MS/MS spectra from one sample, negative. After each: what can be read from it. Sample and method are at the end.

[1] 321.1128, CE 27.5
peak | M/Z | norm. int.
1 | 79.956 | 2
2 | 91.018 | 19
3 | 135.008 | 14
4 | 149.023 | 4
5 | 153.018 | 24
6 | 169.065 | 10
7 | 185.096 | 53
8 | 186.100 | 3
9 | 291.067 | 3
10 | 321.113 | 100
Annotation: Tentative composition C20H17O4-.

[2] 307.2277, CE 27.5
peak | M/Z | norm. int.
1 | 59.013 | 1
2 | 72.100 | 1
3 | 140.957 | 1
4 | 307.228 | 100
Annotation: Tentative composition C19H31O3-.

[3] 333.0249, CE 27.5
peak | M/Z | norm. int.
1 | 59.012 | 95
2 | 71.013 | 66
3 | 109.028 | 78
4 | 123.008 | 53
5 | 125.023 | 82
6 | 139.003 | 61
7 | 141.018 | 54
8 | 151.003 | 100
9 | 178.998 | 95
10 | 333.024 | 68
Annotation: Not annotated.

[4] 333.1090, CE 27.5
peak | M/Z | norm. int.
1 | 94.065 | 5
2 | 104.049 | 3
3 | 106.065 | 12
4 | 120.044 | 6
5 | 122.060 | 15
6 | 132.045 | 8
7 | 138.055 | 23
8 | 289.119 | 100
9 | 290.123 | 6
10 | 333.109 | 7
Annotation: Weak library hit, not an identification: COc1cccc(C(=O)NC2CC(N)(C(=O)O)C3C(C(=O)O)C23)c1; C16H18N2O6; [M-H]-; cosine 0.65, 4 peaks. Losses from the precursor: CO2 to 289.119.

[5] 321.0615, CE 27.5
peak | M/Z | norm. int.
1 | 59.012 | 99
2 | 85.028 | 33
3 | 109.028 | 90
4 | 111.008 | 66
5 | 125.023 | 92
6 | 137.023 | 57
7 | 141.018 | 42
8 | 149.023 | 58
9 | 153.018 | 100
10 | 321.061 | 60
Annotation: C15H13O8-; most likely C15H14O8 as [M-H]-. No structure assigned.

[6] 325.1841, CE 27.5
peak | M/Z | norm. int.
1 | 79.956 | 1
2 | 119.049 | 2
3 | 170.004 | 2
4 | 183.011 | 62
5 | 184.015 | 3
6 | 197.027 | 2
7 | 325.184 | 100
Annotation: Tentatively 4-dodecan-6-ylbenzenesulfonic acid, CCCCCCC(CCCCC)c1ccc(S(=O)(=O)O)cc1 or a related isomer (C18H30O3S, [M-H]-). Class: Benzene and substituted derivatives. Estimated probability 0.52.
Candidates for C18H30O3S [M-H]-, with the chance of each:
4-dodecan-3-ylbenzenesulfonic acid, CCCCCCCCCC(CC)c1ccc(S(=O)(=O)O)cc1 30%
4-dodecan-2-ylbenzenesulfonic acid, CCCCCCCCCCC(C)c1ccc(S(=O)(=O)O)cc1 9%
4-dodecan-6-ylbenzenesulfonic acid, CCCCCCC(CCCCC)c1ccc(S(=O)(=O)O)cc1 3%
4-(4,6,8-trimethylnonan-3-yl)benzenesulfonic acid, CCC(c1ccc(S(=O)(=O)O)cc1)C(C)CC(C)CC(C)C 3%
not listed 55%
Fragment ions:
325.184 = C18H29O3S- (precursor)
183.011 = C8H7O3S- loss of C10H22

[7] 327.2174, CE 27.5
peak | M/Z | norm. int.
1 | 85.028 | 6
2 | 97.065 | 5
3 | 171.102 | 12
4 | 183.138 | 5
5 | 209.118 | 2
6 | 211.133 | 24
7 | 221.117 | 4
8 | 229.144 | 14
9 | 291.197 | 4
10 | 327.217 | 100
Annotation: Likely the lipid FA 18:2;O3 (C18H32O5, [M-H]-). Estimated probability 0.72.
Fragment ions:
327.217 = C18H31O5- (precursor)
291.197 = C18H27O3- loss of 2 H2O
229.144 = C12H21O4- loss of C6H10O
211.133 = C12H19O3- loss of C6H12O2
209.118 = C12H17O3- loss of C6H14O2
183.138 = C11H19O2- loss of C7H12O3

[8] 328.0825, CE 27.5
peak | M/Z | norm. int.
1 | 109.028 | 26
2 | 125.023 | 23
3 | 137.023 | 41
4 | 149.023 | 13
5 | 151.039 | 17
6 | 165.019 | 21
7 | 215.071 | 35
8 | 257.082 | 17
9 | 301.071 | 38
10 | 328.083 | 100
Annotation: C17H14NO6-; most likely C17H15NO6 as [M-H]-. No structure assigned.

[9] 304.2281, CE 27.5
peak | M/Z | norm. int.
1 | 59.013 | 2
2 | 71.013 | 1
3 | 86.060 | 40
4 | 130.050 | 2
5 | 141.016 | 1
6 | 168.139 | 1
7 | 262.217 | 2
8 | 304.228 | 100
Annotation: C19H30NO2-; most likely C19H31NO2 as [M-H]-. No structure assigned.

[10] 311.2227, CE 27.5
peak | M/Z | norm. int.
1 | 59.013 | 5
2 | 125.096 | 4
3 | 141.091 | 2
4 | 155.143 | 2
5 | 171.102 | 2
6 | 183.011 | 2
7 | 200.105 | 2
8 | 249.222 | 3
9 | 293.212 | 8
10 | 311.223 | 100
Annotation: Losses from the precursor: H2O to 293.212.

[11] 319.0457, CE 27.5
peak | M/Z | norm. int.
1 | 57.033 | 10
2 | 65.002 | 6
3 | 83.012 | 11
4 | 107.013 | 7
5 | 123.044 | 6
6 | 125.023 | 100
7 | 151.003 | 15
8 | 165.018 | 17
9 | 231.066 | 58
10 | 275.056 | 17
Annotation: C15H11O8-; most likely C15H12O8 as [M-H]-. No structure assigned.

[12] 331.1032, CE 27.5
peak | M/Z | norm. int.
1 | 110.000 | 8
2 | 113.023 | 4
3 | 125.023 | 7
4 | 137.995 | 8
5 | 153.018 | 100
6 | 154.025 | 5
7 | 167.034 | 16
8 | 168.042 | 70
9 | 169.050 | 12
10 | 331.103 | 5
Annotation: Losses from the precursor: C6H10O5 to 169.050. Low-mass fragments fit 168.042 C6H6N3O3-.

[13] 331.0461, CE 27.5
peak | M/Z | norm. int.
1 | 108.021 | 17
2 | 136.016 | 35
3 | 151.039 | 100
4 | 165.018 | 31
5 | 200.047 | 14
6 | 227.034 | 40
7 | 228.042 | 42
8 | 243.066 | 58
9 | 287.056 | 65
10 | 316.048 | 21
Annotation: C16H11O8-; most likely C16H12O8 as [M-H]-. No structure assigned. Estimated probability 0.83.
Fragment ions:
287.056 = C15H11O6- loss of CO2
243.066 = C14H11O4- loss of C2O4
228.042 = C13H8O4-•
227.034 = C13H7O4- loss of C3H4O4
200.047 = C12H8O3-•

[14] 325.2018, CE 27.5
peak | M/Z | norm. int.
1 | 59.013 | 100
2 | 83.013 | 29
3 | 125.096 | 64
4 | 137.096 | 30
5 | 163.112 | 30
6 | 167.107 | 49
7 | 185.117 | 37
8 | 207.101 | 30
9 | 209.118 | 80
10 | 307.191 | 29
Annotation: Losses from the precursor: H2O to 307.191.

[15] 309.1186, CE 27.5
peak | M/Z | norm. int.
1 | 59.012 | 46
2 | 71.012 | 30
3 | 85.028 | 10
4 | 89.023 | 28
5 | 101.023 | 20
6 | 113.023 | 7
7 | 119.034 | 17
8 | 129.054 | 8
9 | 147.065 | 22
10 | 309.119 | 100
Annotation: Losses from the precursor: C6H10O5 to 147.065, C6H12O6 to 129.054.

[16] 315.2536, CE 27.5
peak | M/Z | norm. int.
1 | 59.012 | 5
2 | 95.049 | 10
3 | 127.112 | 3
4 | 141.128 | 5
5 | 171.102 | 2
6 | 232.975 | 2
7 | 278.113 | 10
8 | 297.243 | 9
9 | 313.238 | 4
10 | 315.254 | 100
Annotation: Tentative composition C18H35O4-. This spectrum alone may not be enough to confirm it.

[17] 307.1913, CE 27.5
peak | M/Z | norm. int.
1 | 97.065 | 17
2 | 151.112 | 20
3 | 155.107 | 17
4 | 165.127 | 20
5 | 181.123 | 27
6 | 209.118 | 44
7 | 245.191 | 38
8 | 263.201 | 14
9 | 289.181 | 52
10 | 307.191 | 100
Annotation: Losses from the precursor: H2O to 289.181, CO2 to 263.201.

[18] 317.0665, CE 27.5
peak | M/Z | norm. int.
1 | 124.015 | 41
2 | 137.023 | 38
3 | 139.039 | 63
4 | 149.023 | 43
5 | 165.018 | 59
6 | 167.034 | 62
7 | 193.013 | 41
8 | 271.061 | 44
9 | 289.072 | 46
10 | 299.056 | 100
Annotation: Losses from the precursor: H2O to 299.056, CO to 289.072, CH2O2 to 271.061.

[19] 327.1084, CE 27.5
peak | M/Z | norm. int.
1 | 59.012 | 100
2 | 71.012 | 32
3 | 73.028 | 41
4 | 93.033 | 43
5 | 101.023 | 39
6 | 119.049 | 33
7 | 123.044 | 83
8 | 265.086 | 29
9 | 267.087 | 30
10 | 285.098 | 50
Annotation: The ion is C15H19O8-.

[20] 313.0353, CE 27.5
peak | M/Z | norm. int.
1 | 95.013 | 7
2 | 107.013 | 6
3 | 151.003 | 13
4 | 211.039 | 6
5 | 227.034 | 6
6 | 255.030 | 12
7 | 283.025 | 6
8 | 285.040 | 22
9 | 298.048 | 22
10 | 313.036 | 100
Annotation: The ion is C16H9O7-.

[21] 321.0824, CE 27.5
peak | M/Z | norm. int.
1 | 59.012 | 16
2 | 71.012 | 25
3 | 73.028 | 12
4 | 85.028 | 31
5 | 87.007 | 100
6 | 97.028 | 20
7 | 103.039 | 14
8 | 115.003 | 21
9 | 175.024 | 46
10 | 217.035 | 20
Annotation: Tentative composition C12H17O10-. This spectrum alone may not be enough to confirm it.

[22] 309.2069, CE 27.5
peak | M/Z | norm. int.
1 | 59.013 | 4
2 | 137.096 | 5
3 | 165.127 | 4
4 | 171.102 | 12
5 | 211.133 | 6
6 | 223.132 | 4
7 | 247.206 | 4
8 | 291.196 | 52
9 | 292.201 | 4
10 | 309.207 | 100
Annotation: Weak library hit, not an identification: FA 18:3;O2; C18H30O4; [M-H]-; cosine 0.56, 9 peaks. Candidate ion formulas, none certain: C18H29O4- (score 0.96, explains 28%). Assuming C18H29O4-: peaks explained: 291.196 C18H27O3-, 247.206 C17H27O-. Losses from the precursor: H2O to 291.196.

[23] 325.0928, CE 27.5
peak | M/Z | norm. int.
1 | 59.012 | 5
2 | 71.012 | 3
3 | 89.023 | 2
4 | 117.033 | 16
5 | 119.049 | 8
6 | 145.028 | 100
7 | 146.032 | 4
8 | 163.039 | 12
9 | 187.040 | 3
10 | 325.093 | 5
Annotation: Tentative composition C15H17O8-. This spectrum alone may not be enough to confirm it.

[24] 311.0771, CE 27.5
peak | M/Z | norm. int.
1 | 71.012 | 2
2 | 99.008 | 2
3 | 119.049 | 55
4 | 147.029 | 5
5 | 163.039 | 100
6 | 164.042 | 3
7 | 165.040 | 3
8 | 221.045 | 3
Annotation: Tentative composition C14H15O8-. This spectrum alone may not be enough to confirm it.

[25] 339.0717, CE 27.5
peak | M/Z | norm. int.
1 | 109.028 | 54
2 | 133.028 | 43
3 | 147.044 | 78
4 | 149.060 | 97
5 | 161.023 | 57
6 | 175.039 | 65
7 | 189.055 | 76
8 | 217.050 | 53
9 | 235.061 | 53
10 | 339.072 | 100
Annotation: No confident match or formula.

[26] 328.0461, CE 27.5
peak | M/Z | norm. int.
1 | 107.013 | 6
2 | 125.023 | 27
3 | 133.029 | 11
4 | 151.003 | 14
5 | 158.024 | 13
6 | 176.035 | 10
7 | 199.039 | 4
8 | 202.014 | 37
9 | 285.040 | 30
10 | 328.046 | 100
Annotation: Tentative composition C16H10NO7-. Estimated probability 0.81.
Fragment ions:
328.046 = C16H10NO7- (precursor)
285.040 = C15H9O6- loss of HNCO
199.039 = C12H7O3- loss of C4H3NO4
176.035 = C9H6NO3- loss of C7H4O4

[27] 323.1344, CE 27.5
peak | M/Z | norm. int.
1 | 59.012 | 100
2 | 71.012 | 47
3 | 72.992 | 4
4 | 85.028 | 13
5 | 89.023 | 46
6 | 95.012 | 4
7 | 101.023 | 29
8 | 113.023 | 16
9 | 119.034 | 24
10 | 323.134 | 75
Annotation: Tentative composition C13H23O9-. This spectrum alone may not be enough to confirm it.

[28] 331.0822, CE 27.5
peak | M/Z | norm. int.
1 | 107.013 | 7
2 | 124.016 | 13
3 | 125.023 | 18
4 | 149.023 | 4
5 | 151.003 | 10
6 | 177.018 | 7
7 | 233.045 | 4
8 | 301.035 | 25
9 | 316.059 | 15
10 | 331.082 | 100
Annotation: Unassigned.

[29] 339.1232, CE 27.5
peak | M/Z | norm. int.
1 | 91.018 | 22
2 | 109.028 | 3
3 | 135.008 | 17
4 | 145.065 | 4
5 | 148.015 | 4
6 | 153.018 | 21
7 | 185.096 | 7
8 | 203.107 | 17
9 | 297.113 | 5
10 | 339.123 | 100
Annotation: The ion is C20H19O5-.

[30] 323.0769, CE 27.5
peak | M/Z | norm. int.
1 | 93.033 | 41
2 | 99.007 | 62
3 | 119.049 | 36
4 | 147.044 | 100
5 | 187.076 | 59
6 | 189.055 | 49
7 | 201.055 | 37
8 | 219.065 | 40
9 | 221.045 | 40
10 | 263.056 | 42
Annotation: Losses from the precursor: C2H4O2 to 263.056, C6H8O6 to 147.044.

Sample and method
Species named by the depositors: Wisteria sinensis
Instrument: Q Exactive
Study: Reference metabolome of Wisteria sinensis, several tissues, redundant spectra removed
